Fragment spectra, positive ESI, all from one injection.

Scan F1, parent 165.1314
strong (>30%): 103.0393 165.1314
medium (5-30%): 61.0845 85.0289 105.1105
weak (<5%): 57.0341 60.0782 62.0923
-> Losses from the precursor: C2H4O2 to 105.1105. It comes off at 2.5 min. Energy setting: 57.

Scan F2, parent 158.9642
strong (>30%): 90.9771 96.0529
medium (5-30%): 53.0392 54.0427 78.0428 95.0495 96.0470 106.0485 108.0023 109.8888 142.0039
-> Unassigned. It comes off at 2.5 min. Energy setting: 57.

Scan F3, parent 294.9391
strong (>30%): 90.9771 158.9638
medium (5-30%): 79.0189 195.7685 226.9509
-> Reads as inorganic or metal-containing ion. It comes off at 2.5 min. Energy setting: 57.

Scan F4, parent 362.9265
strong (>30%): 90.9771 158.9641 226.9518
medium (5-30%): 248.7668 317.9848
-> Reads as inorganic or metal-containing ion. It comes off at 2.6 min. Energy setting: 57.

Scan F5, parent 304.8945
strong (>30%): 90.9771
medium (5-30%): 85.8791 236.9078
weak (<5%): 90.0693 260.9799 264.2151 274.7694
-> Reads as inorganic or metal-containing ion. It comes off at 2.6 min. Energy setting: 57.

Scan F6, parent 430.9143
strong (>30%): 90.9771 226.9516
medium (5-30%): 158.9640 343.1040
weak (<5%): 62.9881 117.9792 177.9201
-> Reads as inorganic or metal-containing ion. It comes off at 2.6 min. Energy setting: 57.

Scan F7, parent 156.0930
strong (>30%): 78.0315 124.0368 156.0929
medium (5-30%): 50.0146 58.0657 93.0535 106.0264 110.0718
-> Unknown. It comes off at 2.6 min. Energy setting: 57.

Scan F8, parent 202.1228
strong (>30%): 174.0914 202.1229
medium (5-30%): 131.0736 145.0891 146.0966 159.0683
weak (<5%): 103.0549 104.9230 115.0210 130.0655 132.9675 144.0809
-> Tentatively 6-ethoxy-2,4-dimethylquinoline, CCOc1ccc2nc(C)cc(C)c2c1 (C13H15NO, [M+H]+). It comes off at 2.6 min. Energy setting: 57.
Peak assignments: m/z 103.0549 C8H7+ (loss of C5H9NO); m/z 130.0655 C9H8N+ (loss of C4H8O); m/z 131.0736 C9H9N+•; m/z 144.0809 C10H10N+ (loss of C3H6O); m/z 145.0891 C10H11N+•; m/z 146.0966 C10H12N+ (loss of C3H4O); m/z 159.0683 C10H9NO+•; m/z 174.0914 C11H12NO+ (loss of C2H4); m/z 202.1229 precursor
Ranked candidates for C13H15NO [M+H]+: 6-ethoxy-2,4-dimethylquinoline, CCOc1ccc2nc(C)cc(C)c2c1: 0.65; something else: 0.35

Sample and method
Acquired on: Thermo Q Exactive HF hybrid Orbitrap
This injection: run type: blank
Project: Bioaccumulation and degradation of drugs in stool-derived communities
